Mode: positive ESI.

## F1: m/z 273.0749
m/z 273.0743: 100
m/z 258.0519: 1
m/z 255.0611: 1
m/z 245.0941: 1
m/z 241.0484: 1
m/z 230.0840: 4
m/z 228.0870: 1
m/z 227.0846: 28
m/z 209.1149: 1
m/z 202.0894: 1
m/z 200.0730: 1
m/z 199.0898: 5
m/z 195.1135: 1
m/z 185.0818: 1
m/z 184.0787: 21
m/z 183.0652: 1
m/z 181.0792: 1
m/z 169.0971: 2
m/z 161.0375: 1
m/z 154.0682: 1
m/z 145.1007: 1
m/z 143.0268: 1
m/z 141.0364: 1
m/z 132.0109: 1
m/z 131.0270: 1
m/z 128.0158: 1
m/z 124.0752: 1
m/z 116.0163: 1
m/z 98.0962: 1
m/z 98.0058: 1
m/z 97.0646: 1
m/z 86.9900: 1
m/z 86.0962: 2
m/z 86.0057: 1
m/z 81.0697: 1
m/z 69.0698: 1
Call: Ion formula C15H13O5+; adduct and structure open. This scan alone may not settle the call. It comes off at 3.4 min.

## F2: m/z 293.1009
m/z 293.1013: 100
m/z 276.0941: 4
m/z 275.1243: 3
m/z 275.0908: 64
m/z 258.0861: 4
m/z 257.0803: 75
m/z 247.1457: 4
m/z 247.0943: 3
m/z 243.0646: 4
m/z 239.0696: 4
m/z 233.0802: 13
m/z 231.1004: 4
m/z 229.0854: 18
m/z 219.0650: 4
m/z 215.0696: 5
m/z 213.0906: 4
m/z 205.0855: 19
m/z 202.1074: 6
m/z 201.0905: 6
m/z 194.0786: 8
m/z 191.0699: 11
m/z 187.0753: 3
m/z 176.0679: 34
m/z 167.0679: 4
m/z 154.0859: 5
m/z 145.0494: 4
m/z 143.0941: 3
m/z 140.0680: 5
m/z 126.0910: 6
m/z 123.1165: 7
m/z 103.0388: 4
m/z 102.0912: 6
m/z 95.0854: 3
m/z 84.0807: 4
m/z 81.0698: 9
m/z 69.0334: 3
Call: [M+H]+ of C15H16O6, probably Altenuene, COc1cc(O)c2c(c1)C1=CC(O)C(O)CC1(C)OC2=O. Estimated probability 0.73. It comes off at 3.4 min.
Structure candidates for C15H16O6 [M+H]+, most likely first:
Altenuene, COc1cc(O)c2c(c1)C1=CC(O)C(O)CC1(C)OC2=O, p=73%
none of these, p=27%
Fragment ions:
m/z 81.0698 C6H9+
m/z 95.0854 C7H11+
m/z 103.0388 C4H7O3+
m/z 145.0494 C6H9O4+
m/z 187.0753 C12H11O2+
m/z 191.0699 C11H11O3+
m/z 201.0905 C13H13O2+ (loss of C2H4O4)
m/z 205.0855 C12H13O3+ (loss of C3H4O3)
m/z 213.0906 C14H13O2+ (loss of CH4O4)
m/z 215.0696 C13H11O3+ (loss of C2H6O3)
m/z 219.0650 C12H11O4+ (loss of C3H6O2)
m/z 229.0854 C14H13O3+ (loss of CH2O2 + H2O)
m/z 231.1004 C14H15O3+ (loss of CH2O3)
m/z 233.0802 C13H13O4+ (loss of C2H4O2)
m/z 239.0696 C15H11O3+ (loss of 3 H2O)
m/z 243.0646 C14H11O4+ (loss of CH6O2)
m/z 257.0803 C15H13O4+ (loss of 2 H2O)
m/z 275.0908 C15H15O5+ (loss of H2O)
m/z 293.1013 C15H17O6+ (precursor)

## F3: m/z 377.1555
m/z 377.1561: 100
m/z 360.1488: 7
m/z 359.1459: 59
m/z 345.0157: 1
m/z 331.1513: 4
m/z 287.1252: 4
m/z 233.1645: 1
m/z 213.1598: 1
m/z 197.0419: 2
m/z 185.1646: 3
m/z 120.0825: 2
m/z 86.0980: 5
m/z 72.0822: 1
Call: Ion C18H26NaO7+, likely [M+Na]+ of C18H26O7; structure open. Estimated probability 0.79. It comes off at 3.4 min.
Fragment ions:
m/z 287.1252 C15H20NaO4+ (loss of C3H6O3)
m/z 331.1513 C17H24NaO5+ (loss of CH2O2)
m/z 359.1459 C18H24NaO6+ (loss of H2O)
m/z 377.1561 C18H26NaO7+ (precursor)

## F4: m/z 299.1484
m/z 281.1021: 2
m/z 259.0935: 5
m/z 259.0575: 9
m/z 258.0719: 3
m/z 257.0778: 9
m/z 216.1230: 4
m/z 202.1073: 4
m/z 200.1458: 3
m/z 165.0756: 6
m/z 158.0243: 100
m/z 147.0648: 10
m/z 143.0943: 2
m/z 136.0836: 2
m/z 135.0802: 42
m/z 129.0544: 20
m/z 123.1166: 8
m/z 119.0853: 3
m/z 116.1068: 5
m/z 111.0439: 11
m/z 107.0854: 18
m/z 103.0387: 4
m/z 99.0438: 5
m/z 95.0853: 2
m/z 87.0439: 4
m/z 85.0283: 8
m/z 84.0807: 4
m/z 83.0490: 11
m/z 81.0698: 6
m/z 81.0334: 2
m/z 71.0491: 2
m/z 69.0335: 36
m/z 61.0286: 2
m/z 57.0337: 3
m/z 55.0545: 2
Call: Ion C15H23O6+, likely [M+H]+ of C15H22O6; structure open. Estimated probability 0.81. It comes off at 3.4 min.
Structure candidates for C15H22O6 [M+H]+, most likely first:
Cc1ccc(C2OC(CO)C(O)C(C(O)CO)O2)cc1C, p=20%
Cc1ccc(C2OCC(O)C(C(O)C(O)CO)O2)cc1C, p=5%
none of these, p=75%
Fragment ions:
m/z 69.0335 C4H5O+
m/z 81.0698 C6H9+
m/z 83.0490 C5H7O+
m/z 85.0283 C4H5O2+
m/z 99.0438 C5H7O2+
m/z 103.0387 C4H7O3+
m/z 107.0854 C8H11+
m/z 111.0439 C6H7O2+
m/z 123.1166 C9H15+
m/z 129.0544 C6H9O3+
m/z 135.0802 C9H11O+
m/z 147.0648 C6H11O4+
m/z 165.0756 C6H13O5+

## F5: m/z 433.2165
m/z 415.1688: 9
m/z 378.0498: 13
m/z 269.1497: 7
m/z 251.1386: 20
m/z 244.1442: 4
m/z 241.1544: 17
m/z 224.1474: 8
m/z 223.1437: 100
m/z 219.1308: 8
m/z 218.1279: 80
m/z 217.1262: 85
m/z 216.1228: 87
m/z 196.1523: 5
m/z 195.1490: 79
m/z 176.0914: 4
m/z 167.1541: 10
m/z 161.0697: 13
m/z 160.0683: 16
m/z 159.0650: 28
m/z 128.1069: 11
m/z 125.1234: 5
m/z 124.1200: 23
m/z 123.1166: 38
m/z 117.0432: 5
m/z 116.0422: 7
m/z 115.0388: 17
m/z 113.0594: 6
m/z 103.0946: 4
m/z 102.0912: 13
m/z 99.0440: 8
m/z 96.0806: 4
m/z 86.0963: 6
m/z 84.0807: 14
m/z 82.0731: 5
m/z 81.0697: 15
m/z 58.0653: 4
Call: Low-mass fragments fit 167.1541 C10H19N2+, 159.0650 C7H11O4+, 128.1069 C7H14NO+, 123.1166 C9H15+, 115.0388 C5H7O3+, 113.0594 C6H9O2+, 102.0912 C5H12NO+, 99.0440 C5H7O2+, 86.0963 C5H12N+, 84.0807 C5H10N+, 81.0697 C6H9+. Formula: undetermined. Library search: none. It comes off at 3.4 min.

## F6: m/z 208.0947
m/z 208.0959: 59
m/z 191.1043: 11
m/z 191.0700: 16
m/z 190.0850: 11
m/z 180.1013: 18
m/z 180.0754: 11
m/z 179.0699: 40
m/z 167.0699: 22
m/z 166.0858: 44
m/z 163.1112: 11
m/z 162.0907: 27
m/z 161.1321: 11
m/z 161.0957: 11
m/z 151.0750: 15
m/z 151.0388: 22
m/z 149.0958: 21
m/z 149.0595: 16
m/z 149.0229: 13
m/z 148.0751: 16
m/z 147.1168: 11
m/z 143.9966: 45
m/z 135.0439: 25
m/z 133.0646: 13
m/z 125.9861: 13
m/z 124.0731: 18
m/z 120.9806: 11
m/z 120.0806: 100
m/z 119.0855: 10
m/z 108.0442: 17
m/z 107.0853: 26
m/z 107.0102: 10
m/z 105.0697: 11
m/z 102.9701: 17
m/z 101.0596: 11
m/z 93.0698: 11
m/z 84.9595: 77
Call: Neutral losses: H2O to 190.0850. Low-mass fragments fit 149.0958 C10H13O+, 148.0751 C9H10NO+, 120.0806 C8H10N+, 108.0442 C6H6NO+, 107.0853 C8H11+, 105.0697 C8H9+, 101.0596 C5H9O2+, 93.0698 C7H9+. Commonly read as 120.0806 (phenylalanine immonium), though other structures fit. Formula: undetermined. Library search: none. It comes off at 3.4 min.

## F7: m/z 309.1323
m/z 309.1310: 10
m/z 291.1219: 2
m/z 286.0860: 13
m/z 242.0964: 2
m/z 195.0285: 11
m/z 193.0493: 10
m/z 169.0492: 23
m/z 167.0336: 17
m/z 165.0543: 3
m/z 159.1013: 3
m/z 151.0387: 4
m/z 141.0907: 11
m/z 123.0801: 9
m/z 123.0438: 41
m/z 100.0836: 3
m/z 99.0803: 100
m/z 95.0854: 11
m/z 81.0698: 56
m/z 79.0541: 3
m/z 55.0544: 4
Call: Tentatively 11-Hydroxycurvularin, CC1CCCC(O)CC(=O)c2c(O)cc(O)cc2CC(=O)O1 (C16H20O6, [M+H]+). Estimated probability 0.68. It comes off at 3.4 min.
Structure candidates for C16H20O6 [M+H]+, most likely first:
11-Hydroxycurvularin, CC1CCCC(O)CC(=O)c2c(O)cc(O)cc2CC(=O)O1, p=68%
Curvulone C, CC1CCCC(CC(=O)c2c(O)cc(O)cc2CC(=O)O)O1, p=9%
Sumalactone D, CC(O)C1CCCCC(=O)c2c(O)cc(O)cc2CC(=O)O1, p=4%
none of these, p=19%
Fragment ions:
m/z 81.0698 C6H9+
m/z 95.0854 C7H11+
m/z 99.0803 C6H11O+
m/z 123.0438 C7H7O2+
m/z 123.0801 C8H11O+
m/z 141.0907 C8H13O2+
m/z 151.0387 C8H7O3+
m/z 167.0336 C8H7O4+
m/z 169.0492 C8H9O4+
m/z 193.0493 C10H9O4+
m/z 195.0285 C9H7O5+
m/z 309.1310 C16H21O6+ (precursor)

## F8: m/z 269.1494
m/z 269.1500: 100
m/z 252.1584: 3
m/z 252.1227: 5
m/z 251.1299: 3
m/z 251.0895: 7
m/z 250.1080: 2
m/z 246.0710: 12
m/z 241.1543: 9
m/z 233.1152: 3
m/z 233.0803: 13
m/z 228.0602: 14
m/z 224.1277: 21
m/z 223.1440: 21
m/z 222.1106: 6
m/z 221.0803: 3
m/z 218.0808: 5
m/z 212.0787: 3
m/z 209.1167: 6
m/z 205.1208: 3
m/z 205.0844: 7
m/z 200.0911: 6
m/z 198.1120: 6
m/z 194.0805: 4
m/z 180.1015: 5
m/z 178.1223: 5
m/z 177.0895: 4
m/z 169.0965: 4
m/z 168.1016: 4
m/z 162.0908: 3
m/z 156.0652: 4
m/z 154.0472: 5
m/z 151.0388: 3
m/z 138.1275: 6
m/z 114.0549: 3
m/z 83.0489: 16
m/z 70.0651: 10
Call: Ion formula probably C13H21N2O4+. Estimated probability 0.77. It comes off at 3.4 min.
Fragment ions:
m/z 70.0651 C4H8N+
m/z 83.0489 C5H7O+
m/z 114.0549 C5H8NO2+
m/z 138.1275 C9H16N+
m/z 151.0388 C8H7O3+
m/z 156.0652 C7H10NO3+
m/z 162.0908 C10H12NO+
m/z 168.1016 C9H14NO2+
m/z 169.0965 C8H13N2O2+
m/z 178.1223 C11H16NO+ (loss of C2H5NO3)
m/z 180.1015 C10H14NO2+ (loss of C3H7NO2)
m/z 194.0805 C10H12NO3+ (loss of C3H9NO)
m/z 198.1120 C10H16NO3+ (loss of C3H5NO)
m/z 200.0911 C9H14NO4+ (loss of C4H7N)
m/z 209.1167 C12H17O3+ (loss of CH4N2O)
m/z 212.0787 C9H12N2O4+•
m/z 223.1440 C12H19N2O2+ (loss of CH2O2)
m/z 224.1277 C12H18NO3+ (loss of CH3NO)
m/z 241.1543 C12H21N2O3+ (loss of CO)
m/z 252.1227 C13H18NO4+ (loss of NH3)
m/z 269.1500 C13H21N2O4+ (precursor)

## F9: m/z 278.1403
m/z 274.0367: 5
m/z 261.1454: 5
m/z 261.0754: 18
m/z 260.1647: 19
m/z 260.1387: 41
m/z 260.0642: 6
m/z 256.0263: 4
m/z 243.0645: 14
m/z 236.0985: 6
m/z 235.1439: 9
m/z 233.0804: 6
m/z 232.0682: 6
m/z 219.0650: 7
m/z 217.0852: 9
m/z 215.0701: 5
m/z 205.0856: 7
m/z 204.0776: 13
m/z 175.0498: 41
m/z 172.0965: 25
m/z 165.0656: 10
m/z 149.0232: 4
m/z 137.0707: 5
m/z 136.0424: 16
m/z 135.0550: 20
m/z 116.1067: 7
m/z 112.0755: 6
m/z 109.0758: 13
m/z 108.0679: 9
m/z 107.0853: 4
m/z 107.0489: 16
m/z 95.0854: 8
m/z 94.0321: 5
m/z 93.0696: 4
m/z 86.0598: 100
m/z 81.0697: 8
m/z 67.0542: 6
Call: Low-mass fragments fit 172.0965 C8H14NO3+, 116.1067 C6H14NO+, 112.0755 C6H10NO+, 109.0758 C6H9N2+, 107.0489 C7H7O+, 95.0854 C7H11+, 86.0598 C4H8NO+, 81.0697 C6H9+, 67.0542 C5H7+. Formula: undetermined. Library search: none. It comes off at 3.4 min.

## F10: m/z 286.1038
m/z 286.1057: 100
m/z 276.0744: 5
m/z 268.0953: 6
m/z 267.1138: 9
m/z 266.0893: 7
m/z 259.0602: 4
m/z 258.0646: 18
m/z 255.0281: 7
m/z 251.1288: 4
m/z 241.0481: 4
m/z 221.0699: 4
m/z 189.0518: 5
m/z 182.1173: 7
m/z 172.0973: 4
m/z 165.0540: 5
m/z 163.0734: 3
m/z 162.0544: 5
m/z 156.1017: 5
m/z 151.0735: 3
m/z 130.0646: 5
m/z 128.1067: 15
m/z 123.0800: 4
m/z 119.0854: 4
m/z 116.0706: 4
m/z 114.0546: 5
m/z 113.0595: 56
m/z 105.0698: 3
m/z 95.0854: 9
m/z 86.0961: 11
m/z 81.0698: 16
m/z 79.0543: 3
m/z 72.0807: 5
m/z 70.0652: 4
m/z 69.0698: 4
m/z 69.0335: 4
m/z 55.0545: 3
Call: Ion formula probably C14H17NNaO4+. This scan alone may not settle the call. Estimated probability 0.62. It comes off at 3.4 min.
Fragment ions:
m/z 55.0545 C4H7+
m/z 69.0335 C4H5O+
m/z 69.0698 C5H9+
m/z 70.0652 C4H8N+
m/z 72.0807 C4H10N+
m/z 79.0543 C6H7+
m/z 81.0698 C6H9+
m/z 86.0961 C5H12N+
m/z 95.0854 C7H11+
m/z 105.0698 C8H9+
m/z 113.0595 C6H9O2+
m/z 114.0546 C5H8NO2+
m/z 116.0706 C5H10NO2+
m/z 119.0854 C9H11+
m/z 123.0800 C8H11O+
m/z 128.1067 C7H14NO+
m/z 130.0646 C9H8N+
m/z 151.0735 C7H12NaO2+
m/z 156.1017 C8H14NO2+
m/z 162.0544 C9H8NO2+
m/z 163.0734 C8H12NaO2+
m/z 165.0540 C9H9O3+
m/z 172.0973 C8H14NO3+
m/z 182.1173 C10H16NO2+
m/z 189.0518 C9H10NaO3+ (loss of C5H7NO)
m/z 286.1057 C14H17NNaO4+ (precursor)

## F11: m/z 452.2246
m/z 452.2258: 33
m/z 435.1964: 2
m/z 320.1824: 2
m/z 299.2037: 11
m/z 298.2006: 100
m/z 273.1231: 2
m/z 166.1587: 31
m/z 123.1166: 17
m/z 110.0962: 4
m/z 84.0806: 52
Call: Tentatively COC(=O)CCC(=O)OCCN1C(C)(C)CC(OC(=O)CCC(=O)OC)CC1(C)C (C21H35NO8, [M+Na]+). Estimated probability 0.52. It comes off at 3.4 min.
Structure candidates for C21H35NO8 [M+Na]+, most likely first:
COC(=O)CCC(=O)OCCN1C(C)(C)CC(OC(=O)CCC(=O)OC)CC1(C)C, p=52%
none of these, p=48%
Fragment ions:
m/z 84.0806 C5H10N+
m/z 123.1166 C9H15+
m/z 166.1587 C11H20N+
m/z 298.2006 C16H28NO4+
m/z 452.2258 C21H35NNaO8+ (precursor)

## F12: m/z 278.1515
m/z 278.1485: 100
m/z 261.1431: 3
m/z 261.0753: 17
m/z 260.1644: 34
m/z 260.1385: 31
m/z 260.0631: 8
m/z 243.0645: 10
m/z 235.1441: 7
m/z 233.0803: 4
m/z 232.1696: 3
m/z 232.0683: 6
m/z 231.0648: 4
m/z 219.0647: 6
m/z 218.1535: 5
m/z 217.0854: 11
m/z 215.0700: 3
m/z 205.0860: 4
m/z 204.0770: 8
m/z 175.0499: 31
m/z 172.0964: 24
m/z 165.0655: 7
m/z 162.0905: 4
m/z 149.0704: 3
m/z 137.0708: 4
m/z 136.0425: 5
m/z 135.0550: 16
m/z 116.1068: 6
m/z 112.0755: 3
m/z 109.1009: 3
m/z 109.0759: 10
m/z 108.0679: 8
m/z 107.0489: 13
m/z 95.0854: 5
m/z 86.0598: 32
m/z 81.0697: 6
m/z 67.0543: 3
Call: Low-mass fragments fit 172.0964 C8H14NO3+, 162.0905 C10H12NO+, 137.0708 C7H9N2O+, 116.1068 C6H14NO+, 112.0755 C6H10NO+, 109.1009 C8H13+, 109.0759 C6H9N2+, 107.0489 C7H7O+, 95.0854 C7H11+, 86.0598 C4H8NO+, 81.0697 C6H9+, 67.0543 C5H7+. Formula: undetermined. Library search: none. It comes off at 3.4 min.

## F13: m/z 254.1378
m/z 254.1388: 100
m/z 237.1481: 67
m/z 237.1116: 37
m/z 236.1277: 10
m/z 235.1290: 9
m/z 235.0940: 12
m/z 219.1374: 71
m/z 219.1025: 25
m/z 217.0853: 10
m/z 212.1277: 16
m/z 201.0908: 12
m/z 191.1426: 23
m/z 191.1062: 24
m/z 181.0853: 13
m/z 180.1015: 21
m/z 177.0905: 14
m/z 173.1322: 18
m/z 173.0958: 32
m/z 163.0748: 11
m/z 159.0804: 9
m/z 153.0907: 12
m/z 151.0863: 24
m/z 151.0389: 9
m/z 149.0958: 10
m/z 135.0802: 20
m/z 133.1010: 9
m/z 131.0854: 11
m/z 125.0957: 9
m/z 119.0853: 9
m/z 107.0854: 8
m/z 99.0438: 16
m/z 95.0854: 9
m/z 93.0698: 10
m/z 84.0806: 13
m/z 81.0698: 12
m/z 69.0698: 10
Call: Ion formula C13H20NO4+; adduct and structure open. Estimated probability 1.00. It comes off at 3.4 min.
Fragment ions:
m/z 69.0698 C5H9+
m/z 81.0698 C6H9+
m/z 93.0698 C7H9+
m/z 95.0854 C7H11+
m/z 99.0438 C5H7O2+
m/z 107.0854 C8H11+
m/z 119.0853 C9H11+
m/z 125.0957 C8H13O+
m/z 131.0854 C10H11+
m/z 133.1010 C10H13+
m/z 135.0802 C9H11O+
m/z 149.0958 C10H13O+
m/z 151.0389 C8H7O3+
m/z 153.0907 C9H13O2+
m/z 159.0804 C11H11O+ (loss of C2H9NO3)
m/z 163.0748 C10H11O2+ (loss of C3H9NO2)
m/z 173.0958 C12H13O+ (loss of CH7NO3)
m/z 177.0905 C11H13O2+ (loss of C2H7NO2)
m/z 180.1015 C10H14NO2+ (loss of C3H6O2)
m/z 181.0853 C10H13O3+ (loss of C3H7NO)
m/z 191.1062 C12H15O2+ (loss of CH5NO2)
m/z 201.0908 C13H13O2+ (loss of 2 H2O + NH3)
m/z 212.1277 C11H18NO3+ (loss of C2H2O)
m/z 236.1277 C13H18NO3+ (loss of H2O)
m/z 237.1116 C13H17O4+ (loss of NH3)
m/z 254.1388 C13H20NO4+ (precursor)

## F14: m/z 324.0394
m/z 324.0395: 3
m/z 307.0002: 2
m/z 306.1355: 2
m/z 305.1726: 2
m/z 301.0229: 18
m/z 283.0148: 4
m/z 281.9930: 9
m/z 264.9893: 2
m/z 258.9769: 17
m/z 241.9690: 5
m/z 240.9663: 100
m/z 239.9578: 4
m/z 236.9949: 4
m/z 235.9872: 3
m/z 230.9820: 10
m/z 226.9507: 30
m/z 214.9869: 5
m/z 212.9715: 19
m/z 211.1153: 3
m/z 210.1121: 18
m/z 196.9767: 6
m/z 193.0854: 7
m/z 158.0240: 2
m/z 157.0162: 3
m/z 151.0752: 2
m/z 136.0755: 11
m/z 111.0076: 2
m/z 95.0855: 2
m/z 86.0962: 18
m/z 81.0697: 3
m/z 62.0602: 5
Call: Low-mass fragments fit 136.0755 C8H10NO+, 86.0962 C5H12N+. Commonly read as 86.0962 (leucine or isoleucine immonium), though other structures fit. Ranked ion formulas (unconfirmed): C12H16Cl2NO5+, score 0.33. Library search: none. It comes off at 3.4 min.

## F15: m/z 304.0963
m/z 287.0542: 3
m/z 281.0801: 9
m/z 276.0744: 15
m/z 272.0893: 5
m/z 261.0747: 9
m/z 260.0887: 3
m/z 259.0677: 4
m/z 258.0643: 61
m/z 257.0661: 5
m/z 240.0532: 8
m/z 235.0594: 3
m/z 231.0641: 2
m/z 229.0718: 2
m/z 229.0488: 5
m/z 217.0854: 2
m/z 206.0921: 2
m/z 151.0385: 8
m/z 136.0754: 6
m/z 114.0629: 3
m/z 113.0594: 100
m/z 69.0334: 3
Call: Low-mass fragments fit 136.0754 C8H10NO+, 113.0594 C6H9O2+. Formula: undetermined. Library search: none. It comes off at 3.4 min.

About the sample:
Species: Alternaria
Instrument: Q Exactive
Extract: ethyl acetate
Material: fungal culture extract
Method: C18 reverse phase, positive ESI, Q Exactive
Time: 3 weeks
Project: Chemical and Genetic Fungal Diversity
